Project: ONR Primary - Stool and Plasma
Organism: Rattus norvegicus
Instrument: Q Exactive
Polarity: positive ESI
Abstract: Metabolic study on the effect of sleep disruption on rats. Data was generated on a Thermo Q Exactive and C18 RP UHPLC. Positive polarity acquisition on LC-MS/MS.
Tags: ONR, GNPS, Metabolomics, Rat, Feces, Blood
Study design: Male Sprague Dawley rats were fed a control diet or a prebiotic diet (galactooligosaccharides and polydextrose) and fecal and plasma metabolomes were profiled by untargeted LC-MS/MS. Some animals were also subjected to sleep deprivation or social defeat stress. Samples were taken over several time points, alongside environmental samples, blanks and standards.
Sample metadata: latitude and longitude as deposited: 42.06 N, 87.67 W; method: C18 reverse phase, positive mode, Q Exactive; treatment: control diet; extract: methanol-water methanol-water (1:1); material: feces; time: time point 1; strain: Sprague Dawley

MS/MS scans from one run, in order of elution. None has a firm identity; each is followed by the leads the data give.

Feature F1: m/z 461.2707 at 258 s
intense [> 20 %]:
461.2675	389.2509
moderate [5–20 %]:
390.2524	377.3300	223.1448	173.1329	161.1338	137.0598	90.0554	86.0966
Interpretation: By mass alone: 173.1329 C13H17+, 90.0554 C3H8NO2+, 86.0966 C5H12N+.

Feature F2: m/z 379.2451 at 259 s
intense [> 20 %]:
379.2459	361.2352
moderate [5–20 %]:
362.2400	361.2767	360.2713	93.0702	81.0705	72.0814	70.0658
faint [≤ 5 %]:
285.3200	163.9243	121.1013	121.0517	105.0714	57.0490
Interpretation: Mass differences fit H2O to 361.2352. By mass alone: 121.1013 C9H13+, 93.0702 C7H9+, 81.0705 C6H9+, 72.0814 C4H10N+, 70.0658 C4H8N+.

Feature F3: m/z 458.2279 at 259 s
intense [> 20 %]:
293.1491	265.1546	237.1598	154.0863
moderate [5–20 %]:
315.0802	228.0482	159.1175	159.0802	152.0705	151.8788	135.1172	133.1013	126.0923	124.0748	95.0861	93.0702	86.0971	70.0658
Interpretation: Candidate ion formulas, none certain: C24H32N3O6+, score 0.55. Top candidate: [M+H]+ of C24H31N3O6. Assuming C24H32N3O6+: fragment formulas: 293.1491 C15H21N2O4+, 265.1546 C14H21N2O3+, 237.1598 C13H21N2O2+, 159.1175 C12H15+, 159.0802 C11H11O+, 154.0863 C8H12NO2+, 152.0705 C8H10NO2+, 135.1172 C10H15+, 133.1013 C10H13+, 126.0923 C7H12NO+, 95.0861 C7H11+, 93.0702 C7H9+, 86.0971 C5H12N+, 70.0658 C4H8N+.

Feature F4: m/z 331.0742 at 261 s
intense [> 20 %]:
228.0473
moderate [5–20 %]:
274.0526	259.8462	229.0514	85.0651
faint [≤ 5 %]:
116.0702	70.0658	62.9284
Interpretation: Tentative composition C16H15N2O4S+. Class: Carboxylic acids and derivatives.
Assigned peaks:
  m/z 70.0658 C4H8N+
  m/z 85.0651 C5H9O+
  m/z 228.0473 C13H10NOS+ loss of C3H5NO3
Chance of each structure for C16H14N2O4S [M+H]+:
  0.12 CC(C(=O)NCC(=O)O)c1ccc2oc(-c3cccs3)nc2c1 (in silico)
  0.88 other

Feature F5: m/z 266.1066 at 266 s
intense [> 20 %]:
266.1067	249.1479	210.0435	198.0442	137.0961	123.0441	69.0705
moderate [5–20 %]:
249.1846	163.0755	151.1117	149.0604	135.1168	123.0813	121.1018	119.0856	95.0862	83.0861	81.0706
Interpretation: Likely formula C11H15N5OS ([M+H]+, ion C11H16N5OS+). Class: Imidazopyrimidines. A better scan would help confirm this.
Assigned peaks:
  m/z 69.0705 C5H9+ loss of C6H7N5OS
  m/z 81.0706 C6H9+ loss of C5H7N5OS
  m/z 83.0861 C6H11+ loss of C5H5N5OS
  m/z 95.0862 C7H11+ loss of C4H5N5OS
  m/z 123.0813 C8H11O+ loss of C3H5N5S
  m/z 198.0442 C6H8N5OS+ loss of C5H8
  m/z 266.1067 C11H16N5OS+ precursor
Chance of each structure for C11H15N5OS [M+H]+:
  0.13 CSc1nc(NCC=C(C)C)c2[nH]c(=O)[nH]c2n1 (in silico)
  0.87 other

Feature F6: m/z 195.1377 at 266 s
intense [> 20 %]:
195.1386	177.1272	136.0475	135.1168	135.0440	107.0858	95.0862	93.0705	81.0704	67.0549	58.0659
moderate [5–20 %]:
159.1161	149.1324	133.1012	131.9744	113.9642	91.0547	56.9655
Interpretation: The ion is C12H19O2+.
Assigned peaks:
  m/z 67.0549 C5H7+ loss of C7H12O2
  m/z 81.0704 C6H9+ loss of C6H10O2
  m/z 91.0547 C7H7+ loss of C5H12O2
  m/z 93.0705 C7H9+ loss of C5H10O2
  m/z 95.0862 C7H11+ loss of C5H8O2
  m/z 107.0858 C8H11+ loss of C4H8O2
  m/z 133.1012 C10H13+ loss of C2H6O2
  m/z 135.1168 C10H15+ loss of C2H4O2
  m/z 149.1324 C11H17+ loss of CH2O2
  m/z 159.1161 C12H15+ loss of 2 H2O
  m/z 177.1272 C12H17O+ loss of H2O
  m/z 195.1386 C12H19O2+ precursor

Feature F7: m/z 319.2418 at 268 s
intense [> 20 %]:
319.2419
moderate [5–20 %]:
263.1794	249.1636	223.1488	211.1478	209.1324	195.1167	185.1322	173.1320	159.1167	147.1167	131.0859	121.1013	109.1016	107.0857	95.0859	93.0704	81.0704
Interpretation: Mass differences fit C4H8 to 263.1794. By mass alone: 159.1167 C12H15+, 147.1167 C11H15+, 131.0859 C10H11+, 121.1013 C9H13+, 109.1016 C8H13+, 107.0857 C8H11+, 95.0859 C7H11+, 93.0704 C7H9+, 81.0704 C6H9+.

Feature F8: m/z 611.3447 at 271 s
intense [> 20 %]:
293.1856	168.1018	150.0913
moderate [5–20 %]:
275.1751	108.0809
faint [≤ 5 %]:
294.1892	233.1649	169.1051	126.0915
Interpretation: Tentative composition C33H47N4O7+. Class: Tetrapyrroles and derivatives.
Assigned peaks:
  m/z 108.0809 C7H10N+
  m/z 150.0913 C9H12NO+
  m/z 168.1018 C9H14NO2+
  m/z 275.1751 C16H23N2O2+
  m/z 293.1856 C16H25N2O3+
